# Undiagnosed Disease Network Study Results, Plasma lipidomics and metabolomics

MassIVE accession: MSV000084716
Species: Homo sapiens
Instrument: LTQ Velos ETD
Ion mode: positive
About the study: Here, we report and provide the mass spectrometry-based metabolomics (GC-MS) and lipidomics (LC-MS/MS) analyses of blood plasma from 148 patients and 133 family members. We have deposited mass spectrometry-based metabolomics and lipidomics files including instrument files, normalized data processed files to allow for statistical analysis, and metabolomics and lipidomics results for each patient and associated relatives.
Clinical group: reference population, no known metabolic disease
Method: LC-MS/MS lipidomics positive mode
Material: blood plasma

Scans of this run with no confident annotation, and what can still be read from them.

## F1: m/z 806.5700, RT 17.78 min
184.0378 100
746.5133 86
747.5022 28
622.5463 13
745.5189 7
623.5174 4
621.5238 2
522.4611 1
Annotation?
Probably PC 38:6, C46H80NO8P, as [M+H]+.
Peaks:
  184.0378: C4H11NO5P+
  623.5174: C38H72O4P+
  745.5189: C44H74O7P+
  746.5133: C43H73NO7P+

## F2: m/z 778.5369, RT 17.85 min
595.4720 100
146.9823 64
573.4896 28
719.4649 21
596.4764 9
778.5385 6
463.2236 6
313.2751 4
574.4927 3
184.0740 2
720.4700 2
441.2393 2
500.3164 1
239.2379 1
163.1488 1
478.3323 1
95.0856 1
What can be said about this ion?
Best ion formula, uncertain: C42H78NNaO8P+.
Peaks:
  146.9823: C2H5NaO4P+
  463.2236: C23H37NaO6P+
  573.4896: C37H65O4+
  719.4649: C39H69NaO8P+
  778.5385: C42H78NNaO8P+ precursor

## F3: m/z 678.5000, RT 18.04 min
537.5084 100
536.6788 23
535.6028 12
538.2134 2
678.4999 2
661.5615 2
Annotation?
Reads as inorganic or metal-containing ion. This scan alone may not settle the call.

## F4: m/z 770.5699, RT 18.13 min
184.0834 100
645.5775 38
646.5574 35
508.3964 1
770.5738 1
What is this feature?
Best ion formula, uncertain: C43H81NO8P+.

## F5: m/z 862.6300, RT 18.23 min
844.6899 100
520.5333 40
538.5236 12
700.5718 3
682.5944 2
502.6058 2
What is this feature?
Ion formula C46H88NO13+; adduct and structure open. This scan alone may not settle the call. Some main peaks are unassigned, so the spectrum may be mixed.

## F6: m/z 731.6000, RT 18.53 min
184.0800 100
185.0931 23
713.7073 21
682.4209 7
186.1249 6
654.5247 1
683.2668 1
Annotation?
Best ion formula, uncertain: C41H82N2O6P+. The selected precursor is its M+2 isotope peak.

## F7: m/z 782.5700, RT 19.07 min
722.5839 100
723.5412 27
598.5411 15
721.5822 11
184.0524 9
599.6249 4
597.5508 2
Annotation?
A weak lead: PC 34:1, C42H82NO8P, [M+Na]+. This scan alone may not settle the call.
Peaks:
  598.5411: C36H72NO5+

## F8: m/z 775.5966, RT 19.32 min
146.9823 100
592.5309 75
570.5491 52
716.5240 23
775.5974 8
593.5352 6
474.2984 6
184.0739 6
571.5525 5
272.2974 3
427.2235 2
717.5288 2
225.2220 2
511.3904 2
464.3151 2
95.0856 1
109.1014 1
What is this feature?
Best ion formula, uncertain: C42H84N2O8P+. Likely class: Glycerophospholipids. This scan alone may not settle the call.
Peaks:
  184.0739: C5H15NO4P+
  474.2984: C24H45NO6P+
  592.5309: C37H70NO4+
  716.5240: C39H75NO8P+
  775.5974: C42H84N2O8P+ precursor

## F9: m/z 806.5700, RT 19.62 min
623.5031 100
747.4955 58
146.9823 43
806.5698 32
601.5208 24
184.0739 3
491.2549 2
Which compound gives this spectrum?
Probably PC 36:3, C44H82NO8P, as [M+Na]+.
Peaks:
  146.9823: C2H5NaO4P+
  601.5208: C39H69O4+
  747.4955: C41H73NaO8P+
  806.5698: C44H82NNaO8P+ precursor

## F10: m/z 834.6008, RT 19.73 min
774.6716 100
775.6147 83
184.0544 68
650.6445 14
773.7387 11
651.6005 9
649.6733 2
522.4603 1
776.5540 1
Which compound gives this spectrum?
Best ion formula, uncertain: C48H85NO8P+. This scan alone may not settle the call. Some main peaks are unassigned, so the spectrum may be mixed.

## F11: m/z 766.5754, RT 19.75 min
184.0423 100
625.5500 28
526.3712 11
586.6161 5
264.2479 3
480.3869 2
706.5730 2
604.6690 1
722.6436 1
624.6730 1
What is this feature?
Ion formula C44H81NO7P+; adduct and structure open. This scan alone may not settle the call.

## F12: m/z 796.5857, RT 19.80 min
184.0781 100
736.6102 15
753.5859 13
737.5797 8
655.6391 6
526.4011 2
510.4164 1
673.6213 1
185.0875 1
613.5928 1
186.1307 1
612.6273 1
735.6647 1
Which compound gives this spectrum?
Ion formula C45H83NO8P+; adduct and structure open. This scan alone may not settle the call. Some main peaks are unassigned, so the spectrum may be mixed.

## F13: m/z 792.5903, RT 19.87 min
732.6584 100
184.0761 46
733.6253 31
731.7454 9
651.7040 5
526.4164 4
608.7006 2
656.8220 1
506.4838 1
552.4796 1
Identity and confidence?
Best ion formula, uncertain: C46H83NO7P+. This scan alone may not settle the call. Some main peaks are unassigned, so the spectrum may be mixed.

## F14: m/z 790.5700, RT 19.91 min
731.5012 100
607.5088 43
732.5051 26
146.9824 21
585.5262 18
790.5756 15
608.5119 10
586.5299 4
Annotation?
Ion C44H82NNaO7P+, likely [M+Na]+ of C44H82NO7P; structure open. Likely class: Glycerophospholipids.
Peaks:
  146.9824: C2H5NaO4P+
  585.5262: C39H69O3+
  731.5012: C41H73NaO7P+
  790.5756: C44H82NNaO7P+ precursor

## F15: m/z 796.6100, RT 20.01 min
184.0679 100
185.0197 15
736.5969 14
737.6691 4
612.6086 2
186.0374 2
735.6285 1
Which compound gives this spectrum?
Best ion formula, uncertain: C46H85NO7P+. The selected precursor is its M+2 isotope peak.

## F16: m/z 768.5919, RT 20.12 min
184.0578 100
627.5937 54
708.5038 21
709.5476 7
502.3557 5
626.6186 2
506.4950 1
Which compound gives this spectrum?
Best ion formula, uncertain: C44H83NO7P+.
